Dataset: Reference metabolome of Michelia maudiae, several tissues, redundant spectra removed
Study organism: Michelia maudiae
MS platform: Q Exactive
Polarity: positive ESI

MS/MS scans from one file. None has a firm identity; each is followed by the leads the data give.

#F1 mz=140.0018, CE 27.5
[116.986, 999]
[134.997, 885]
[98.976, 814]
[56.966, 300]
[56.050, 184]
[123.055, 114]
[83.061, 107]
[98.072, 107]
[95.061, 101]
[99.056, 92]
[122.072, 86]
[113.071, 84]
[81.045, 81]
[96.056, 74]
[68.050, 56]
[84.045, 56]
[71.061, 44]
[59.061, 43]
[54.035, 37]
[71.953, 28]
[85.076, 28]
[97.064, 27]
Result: Reads as inorganic or metal-containing ion. Estimated probability 0.80.

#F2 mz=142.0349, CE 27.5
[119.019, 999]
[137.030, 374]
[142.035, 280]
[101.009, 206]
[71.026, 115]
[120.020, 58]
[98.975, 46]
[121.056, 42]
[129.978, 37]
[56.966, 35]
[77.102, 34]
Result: Probably not a sample metabolite as such: magnesium adduct ion, MgC4H8NO3+. Estimated probability 0.95.

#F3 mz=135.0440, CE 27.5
[135.044, 999] [C8H7O2+ precursor]
[89.039, 821] [C7H5+ (loss of CH2O2)]
[107.049, 422] [C7H7O+ (loss of CO)]
[107.086, 371]
[117.034, 348] [C8H5O+ (loss of H2O)]
[79.055, 257] [C6H7+ (loss of C2O2)]
[93.070, 203]
[91.055, 159] [C7H7+ (loss of CO2)]
[95.050, 133]
[87.056, 111]
[105.070, 71]
[53.039, 41] [C4H5+ (loss of C4H2O2)]
[109.076, 41]
[71.004, 31]
[75.056, 31]
[95.061, 30]
[55.055, 28]
[68.050, 28]
[96.068, 27]
[109.065, 26]
[67.055, 25]
[69.070, 24]
Result: Ion C8H7O2+, likely [M+H]+ of C8H6O2; structure open. Estimated probability 0.81.
Structure candidates for C8H6O2 [M+H]+, most likely first: Phthalide, O=C1OCc2ccccc21 5% | cycloocta-2,5,7-triene-1,4-dione, O=c1ccccc(=O)cc1 5% | 4H-1-benzofuran-2-one, O=C1C=C2CC=CC=C2O1 4% | Phthalaldehyde, O=Cc1ccccc1C=O 3% | not listed 83%

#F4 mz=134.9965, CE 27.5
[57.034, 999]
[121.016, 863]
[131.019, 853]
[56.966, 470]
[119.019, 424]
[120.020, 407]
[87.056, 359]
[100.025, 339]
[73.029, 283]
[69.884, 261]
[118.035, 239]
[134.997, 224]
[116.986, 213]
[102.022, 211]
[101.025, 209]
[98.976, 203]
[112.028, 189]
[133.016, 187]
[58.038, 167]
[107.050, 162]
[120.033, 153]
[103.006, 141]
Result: Neutral losses: H2O to 116.986, 2 H2O to 98.976.

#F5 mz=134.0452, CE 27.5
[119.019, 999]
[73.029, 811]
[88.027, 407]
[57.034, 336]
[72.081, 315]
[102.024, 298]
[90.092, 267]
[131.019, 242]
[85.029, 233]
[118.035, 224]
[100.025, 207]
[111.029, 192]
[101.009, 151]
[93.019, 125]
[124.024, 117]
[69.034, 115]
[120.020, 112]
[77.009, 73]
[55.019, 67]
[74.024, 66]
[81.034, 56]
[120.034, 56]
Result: Best ion formula, uncertain: C4H8NO4+. This spectrum alone may not be enough to confirm it. Much of the strong signal is not assigned to this ion.

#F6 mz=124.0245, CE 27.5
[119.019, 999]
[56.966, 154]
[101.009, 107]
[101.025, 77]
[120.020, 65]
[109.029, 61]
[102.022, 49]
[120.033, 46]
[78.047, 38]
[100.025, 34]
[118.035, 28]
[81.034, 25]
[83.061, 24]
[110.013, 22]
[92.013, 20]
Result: Probably not a sample metabolite as such: magnesium adduct ion, MgC4H6NO2+. Estimated probability 0.91.

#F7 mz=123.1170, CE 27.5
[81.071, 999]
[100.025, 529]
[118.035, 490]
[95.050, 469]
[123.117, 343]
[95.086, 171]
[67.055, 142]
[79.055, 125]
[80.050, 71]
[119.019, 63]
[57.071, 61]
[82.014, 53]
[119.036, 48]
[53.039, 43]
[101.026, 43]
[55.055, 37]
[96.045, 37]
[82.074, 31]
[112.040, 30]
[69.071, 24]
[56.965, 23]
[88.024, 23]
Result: Best ion formula, uncertain: C9H15+.

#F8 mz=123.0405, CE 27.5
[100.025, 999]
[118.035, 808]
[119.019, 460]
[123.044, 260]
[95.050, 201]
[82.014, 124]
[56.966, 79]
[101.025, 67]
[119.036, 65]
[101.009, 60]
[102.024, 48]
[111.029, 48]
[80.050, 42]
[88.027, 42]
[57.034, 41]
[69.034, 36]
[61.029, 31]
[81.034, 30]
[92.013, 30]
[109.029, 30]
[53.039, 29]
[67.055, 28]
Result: Probably not a sample metabolite as such: magnesium adduct ion, MgC4H7N2O+. Estimated probability 0.82.

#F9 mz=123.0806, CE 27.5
[95.050, 999] [C6H7O+ (loss of C2H4)]
[81.071, 457] [C6H9+ (loss of C2H2O)]
[95.086, 270] [C7H11+ (loss of CO)]
[67.055, 244] [C5H7+ (loss of C3H4O)]
[123.081, 183] [C8H11O+ precursor]
[79.055, 70] [C6H7+ (loss of C2H4O)]
[53.039, 61] [C4H5+ (loss of C4H6O)]
[55.055, 49] [C4H7+ (loss of C4H4O)]
[96.053, 46]
[93.070, 43] [C7H9+ (loss of CH2O)]
[108.057, 39]
[80.050, 38]
[83.061, 36]
[105.045, 35]
[81.045, 26]
[107.061, 26]
[96.045, 24]
[57.071, 21]
[100.025, 20]
Result: Ion C8H11O+, likely [M+H]+ of C8H10O; structure open. Estimated probability 0.83.
Structure candidates for C8H10O [M+H]+, most likely first: 4-Ethylphenol, CCc1ccc(O)cc1 6% | 2-Phenylethanol, OCCc1ccccc1 3% | 2-Ethylphenol, CCc1ccccc1O 3% | not listed 88%

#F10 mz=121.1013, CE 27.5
[105.070, 999] [C8H9+ (loss of CH4)]
[121.101, 732] [C9H13+ precursor]
[93.070, 468] [C7H9+ (loss of C2H4)]
[107.073, 379]
[79.055, 343] [C6H7+ (loss of C3H6)]
[91.055, 283] [C7H7+ (loss of C2H6)]
[103.055, 232]
[95.050, 208]
[82.053, 166]
[81.045, 161]
[119.086, 135]
[53.039, 83] [C4H5+ (loss of C5H8)]
[65.039, 61] [C5H5+ (loss of C4H8)]
[54.035, 60]
[95.061, 57]
[106.079, 56]
[105.045, 42]
[111.044, 24]
[94.066, 23]
[70.066, 21]
[94.073, 20]
[106.066, 20]
Result: Best ion formula, uncertain: C9H13+. Estimated probability 0.81.
Structure candidates, most likely first: 2,6-dimethylhept-5-en-3-yn-2-ol, CC(C)=CC#CC(C)(C)O as [M+H-H2O]+ 9% | 1,2,4-Trimethylbenzene, Cc1ccc(C)c(C)c1 as [M+H]+ 5% | 2-methylocta-3,5,7-trien-2-ol, C=CC=CC=CC(C)(C)O as [M+H-H2O]+ 3% | not listed 83%

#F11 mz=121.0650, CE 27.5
[121.065, 999] [C8H9O+ precursor]
[105.070, 420]
[91.055, 389] [C7H7+ (loss of CH2O)]
[93.070, 295] [C7H9+ (loss of CO)]
[95.050, 248] [C6H7O+ (loss of C2H2)]
[79.055, 143] [C6H7+ (loss of C2H2O)]
[103.055, 129] [C8H7+ (loss of H2O)]
[53.039, 100] [C4H5+ (loss of C4H4O)]
[107.073, 60]
[119.086, 58]
[105.045, 54]
[81.045, 33]
[82.053, 32]
[106.078, 26]
[65.039, 22] [C5H5+ (loss of C3H4O)]
[54.035, 18]
[77.039, 18] [C6H5+ (loss of C2H4O)]
[55.019, 15]
[81.034, 14]
[51.024, 12]
[92.058, 11]
[111.045, 9]
Result: Ion formula C8H9O+; adduct and structure open. Likely class: Benzene and substituted derivatives. Estimated probability 1.00.

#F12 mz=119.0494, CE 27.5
[91.055, 999] [C7H7+ (loss of CO)]
[119.049, 529] [C8H7O+ precursor]
[65.039, 141] [C5H5+ (loss of C3H2O)]
[92.058, 31]
Result: Ion formula C8H7O+; adduct and structure open. Estimated probability 1.00.
Structure candidates, most likely first: Phenylacetic acid, O=C(O)Cc1ccccc1 as [M+H-H2O]+ 30% | 4-ethenylidenecyclohexa-2,5-dien-1-one, C=C=C1C=CC(=O)C=C1 as [M+H]+ 4% | not listed 66%

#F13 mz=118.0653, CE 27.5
[118.065, 999] [C8H8N+ precursor]
[95.050, 723]
[91.055, 489] [C7H7+ (loss of HCN)]
[53.039, 325] [C4H5+ (loss of C4H3N)]
[105.045, 121]
[65.039, 80] [C5H5+ (loss of C3H3N)]
[77.039, 63] [C6H5+ (loss of C2H3N)]
[51.024, 27]
[96.053, 22]
[55.019, 20]
[59.059, 17]
[62.019, 15]
[65.961, 15]
Result: Best ion formula, uncertain: C8H8N+. Estimated probability 0.64.

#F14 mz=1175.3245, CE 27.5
[289.071, 999] [C15H13O6+]
[247.060, 921] [C13H11O5+]
[139.039, 872] [C7H7O3+]
[127.039, 803] [C6H7O3+]
[135.044, 792] [C8H7O2+]
[123.044, 760] [C7H7O2+]
[163.039, 719] [C9H7O3+]
[271.060, 451] [C15H11O5+]
[151.039, 331] [C8H7O3+]
[409.091, 296] [C22H17O8+]
[245.045, 283] [C13H9O5+]
[427.103, 280] [C22H19O9+]
[283.060, 239] [C16H11O5+]
[287.055, 238] [C15H11O6+]
[451.123, 225] [C21H23O11+]
[259.060, 208] [C14H11O5+]
[111.044, 200] [C6H7O2+]
[301.070, 196] [C16H13O6+]
[257.044, 183] [C14H9O5+]
[273.076, 182] [C15H13O5+]
[229.049, 173] [C13H9O4+]
[579.150, 170]
Result: Best ion formula, uncertain: C57H59O27+. Estimated probability 0.55.

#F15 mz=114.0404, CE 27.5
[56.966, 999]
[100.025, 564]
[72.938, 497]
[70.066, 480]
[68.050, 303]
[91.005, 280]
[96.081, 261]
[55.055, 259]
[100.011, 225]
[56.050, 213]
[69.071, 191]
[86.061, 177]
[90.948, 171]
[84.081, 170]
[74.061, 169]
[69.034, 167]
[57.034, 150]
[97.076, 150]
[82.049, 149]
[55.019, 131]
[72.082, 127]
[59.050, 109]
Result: No annotation.

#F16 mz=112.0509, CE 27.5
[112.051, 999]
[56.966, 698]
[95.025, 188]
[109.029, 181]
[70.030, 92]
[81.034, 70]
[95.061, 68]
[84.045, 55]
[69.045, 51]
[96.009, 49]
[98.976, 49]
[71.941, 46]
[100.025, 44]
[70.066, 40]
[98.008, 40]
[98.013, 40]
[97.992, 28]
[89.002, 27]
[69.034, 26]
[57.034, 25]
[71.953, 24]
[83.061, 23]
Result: Ion C4H6N3O+, likely [M+H]+ of C4H5N3O; structure open.

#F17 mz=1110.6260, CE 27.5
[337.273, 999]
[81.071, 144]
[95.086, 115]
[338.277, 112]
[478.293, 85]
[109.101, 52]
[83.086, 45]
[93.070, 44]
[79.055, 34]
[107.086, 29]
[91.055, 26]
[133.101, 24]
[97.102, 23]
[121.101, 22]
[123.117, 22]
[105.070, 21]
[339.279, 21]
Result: Low-mass fragments fit 109.101 C8H13+, 95.086 C7H11+, 81.071 C6H9+.

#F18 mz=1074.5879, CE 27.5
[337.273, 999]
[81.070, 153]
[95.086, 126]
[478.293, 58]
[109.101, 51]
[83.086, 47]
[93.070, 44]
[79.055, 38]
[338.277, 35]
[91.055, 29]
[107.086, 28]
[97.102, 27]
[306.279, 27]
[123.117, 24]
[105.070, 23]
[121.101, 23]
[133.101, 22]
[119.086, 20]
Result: Low-mass fragments fit 109.101 C8H13+, 95.086 C7H11+, 81.070 C6H9+.

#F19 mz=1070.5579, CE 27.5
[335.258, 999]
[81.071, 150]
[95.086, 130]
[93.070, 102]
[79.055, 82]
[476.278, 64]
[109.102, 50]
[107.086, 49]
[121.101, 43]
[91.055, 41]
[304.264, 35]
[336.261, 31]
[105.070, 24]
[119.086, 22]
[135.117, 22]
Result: Low-mass fragments fit 95.086 C7H11+, 93.070 C7H9+, 81.071 C6H9+.

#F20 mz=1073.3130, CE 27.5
[289.070, 999] [C15H13O6+]
[441.118, 930] [C23H21O9+]
[163.039, 613] [C9H7O3+]
[765.202, 564] [C38H37O17+]
[243.065, 163] [C14H11O4+]
[271.060, 119] [C15H11O5+]
[325.091, 110] [C15H17O8+]
[123.044, 100] [C7H7O2+]
[213.054, 94] [C13H9O3+]
[215.070, 93] [C13H11O3+]
[135.044, 81] [C8H7O2+]
[259.060, 71] [C14H11O5+]
[145.028, 67] [C9H5O2+]
[97.029, 66] [C5H5O2+]
[217.049, 59] [C12H9O4+]
[147.044, 57] [C9H7O2+]
[161.060, 52] [C10H9O2+]
[229.049, 48] [C13H9O4+]
[201.055, 44] [C12H9O3+]
[395.113, 42] [C22H19O7+]
[175.039, 40] [C10H7O3+]
[117.034, 37]
Result: Best ion formula, uncertain: C50H57O26+. Estimated probability 0.60.

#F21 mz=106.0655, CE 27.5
[65.039, 999] [C5H5+ (loss of C2H3N)]
[91.055, 152]
[106.066, 77] [C7H8N+ precursor]
[79.055, 34]
[66.043, 20]
Result: Best ion formula, uncertain: C7H8N+. Estimated probability 0.82.

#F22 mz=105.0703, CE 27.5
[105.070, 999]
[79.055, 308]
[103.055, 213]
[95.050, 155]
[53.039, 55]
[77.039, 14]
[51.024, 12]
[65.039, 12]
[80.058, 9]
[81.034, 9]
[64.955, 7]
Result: Ion formula C8H9+; adduct and structure open.

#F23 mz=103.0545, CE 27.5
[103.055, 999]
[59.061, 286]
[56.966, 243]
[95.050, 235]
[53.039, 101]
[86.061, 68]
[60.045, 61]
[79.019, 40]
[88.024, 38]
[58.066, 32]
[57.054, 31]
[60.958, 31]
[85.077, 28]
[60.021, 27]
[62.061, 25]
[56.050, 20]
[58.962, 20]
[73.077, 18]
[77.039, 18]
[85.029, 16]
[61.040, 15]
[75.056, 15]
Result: Best ion formula, uncertain: C8H7+. This spectrum alone may not be enough to confirm it.

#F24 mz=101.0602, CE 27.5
[56.966, 999]
[55.055, 833] [C4H7+ (loss of CH2O2)]
[83.050, 653] [C5H7O+ (loss of H2O)]
[71.050, 384] [C4H7O+ (loss of CH2O)]
[88.024, 348]
[79.019, 312]
[53.039, 293] [C4H5+ (loss of CH4O2)]
[59.061, 284]
[101.060, 163] [C5H9O2+ precursor]
[72.082, 80]
[56.050, 74]
[59.050, 67] [C3H7O+ (loss of C2H2O)]
[84.045, 53]
[97.029, 36]
[60.045, 33]
[58.066, 31]
[73.066, 27]
[84.081, 27]
[57.034, 25]
[60.959, 24]
[70.013, 24]
[85.029, 20]
Result: Best ion formula, uncertain: C5H9O2+. Estimated probability 0.78.
